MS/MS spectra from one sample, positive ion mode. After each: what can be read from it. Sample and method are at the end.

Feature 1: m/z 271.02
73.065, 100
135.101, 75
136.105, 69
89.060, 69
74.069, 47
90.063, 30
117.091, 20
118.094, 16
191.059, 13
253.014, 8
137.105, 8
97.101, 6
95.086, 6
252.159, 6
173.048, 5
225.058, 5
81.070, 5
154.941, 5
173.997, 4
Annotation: Fragments with one fitting formula: 89.060 C4H9O2+. Formula: undetermined. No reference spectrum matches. Eluted at 32.5 min.

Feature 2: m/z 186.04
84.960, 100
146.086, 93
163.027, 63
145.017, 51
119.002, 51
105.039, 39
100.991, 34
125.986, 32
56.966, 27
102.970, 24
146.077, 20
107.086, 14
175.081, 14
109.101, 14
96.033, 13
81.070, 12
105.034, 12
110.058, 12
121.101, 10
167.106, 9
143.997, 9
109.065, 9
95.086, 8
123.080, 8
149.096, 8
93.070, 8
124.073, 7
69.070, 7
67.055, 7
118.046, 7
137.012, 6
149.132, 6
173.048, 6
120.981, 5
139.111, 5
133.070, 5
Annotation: Formula: undetermined. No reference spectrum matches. Eluted at 32.6 min.

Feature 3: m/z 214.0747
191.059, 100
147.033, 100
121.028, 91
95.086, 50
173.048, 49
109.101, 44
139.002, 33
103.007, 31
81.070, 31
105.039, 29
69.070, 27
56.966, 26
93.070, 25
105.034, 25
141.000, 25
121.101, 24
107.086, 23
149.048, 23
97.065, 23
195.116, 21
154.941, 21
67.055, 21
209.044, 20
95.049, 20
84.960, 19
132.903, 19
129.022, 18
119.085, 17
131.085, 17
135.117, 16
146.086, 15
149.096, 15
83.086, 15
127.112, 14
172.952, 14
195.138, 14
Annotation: Fragments with one fitting formula: 149.096 C10H13O+, 135.117 C10H15+, 109.101 C8H13+, 107.086 C8H11+, 97.065 C6H9O+, 95.086 C7H11+, 95.049 C6H7O+, 93.070 C7H9+. Formula: undetermined. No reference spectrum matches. Eluted at 32.6 min.

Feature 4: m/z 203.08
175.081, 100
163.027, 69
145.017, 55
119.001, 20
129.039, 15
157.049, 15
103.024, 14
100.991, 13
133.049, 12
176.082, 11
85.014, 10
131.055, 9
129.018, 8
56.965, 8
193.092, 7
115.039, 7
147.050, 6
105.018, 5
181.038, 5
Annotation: Fragments with one fitting formula: 157.049 C7H9O4+, 133.049 C5H9O4+, 129.018 C5H5O4+. Formula: undetermined. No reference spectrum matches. Eluted at 32.6 min.

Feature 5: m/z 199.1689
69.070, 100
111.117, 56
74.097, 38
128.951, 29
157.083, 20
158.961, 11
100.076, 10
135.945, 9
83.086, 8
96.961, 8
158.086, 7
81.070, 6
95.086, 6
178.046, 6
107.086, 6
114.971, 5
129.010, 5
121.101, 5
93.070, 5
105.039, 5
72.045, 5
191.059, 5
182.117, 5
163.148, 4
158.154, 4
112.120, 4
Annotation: Fragments with one fitting formula: 111.117 C8H15+, 95.086 C7H11+. Formula: undetermined. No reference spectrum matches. Eluted at 32.7 min.

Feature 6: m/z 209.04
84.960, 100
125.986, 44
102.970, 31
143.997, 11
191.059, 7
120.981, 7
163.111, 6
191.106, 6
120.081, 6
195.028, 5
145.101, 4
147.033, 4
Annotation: Formula: undetermined. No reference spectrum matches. Eluted at 32.7 min.

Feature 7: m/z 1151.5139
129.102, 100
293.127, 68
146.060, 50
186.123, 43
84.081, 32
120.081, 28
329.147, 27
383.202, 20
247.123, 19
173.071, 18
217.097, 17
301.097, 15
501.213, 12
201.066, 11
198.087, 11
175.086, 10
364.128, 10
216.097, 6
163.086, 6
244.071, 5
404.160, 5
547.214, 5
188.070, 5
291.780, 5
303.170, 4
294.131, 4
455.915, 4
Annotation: Fragments with one fitting formula: 146.060 C9H8NO+, 129.102 C6H13N2O+, 120.081 C8H10N+. Formula: undetermined. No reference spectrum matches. Eluted at 32.7 min.

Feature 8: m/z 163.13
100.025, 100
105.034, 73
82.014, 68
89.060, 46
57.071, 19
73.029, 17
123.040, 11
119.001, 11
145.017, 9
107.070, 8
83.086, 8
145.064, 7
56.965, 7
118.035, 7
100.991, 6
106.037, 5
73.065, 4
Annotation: Fragments with one fitting formula: 89.060 C4H9O2+. Formula: undetermined. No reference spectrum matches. Eluted at 32.7 min.

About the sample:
Source: Aspergillus wentii
MS platform: Q Exactive
Title: FAC-MS A terreus
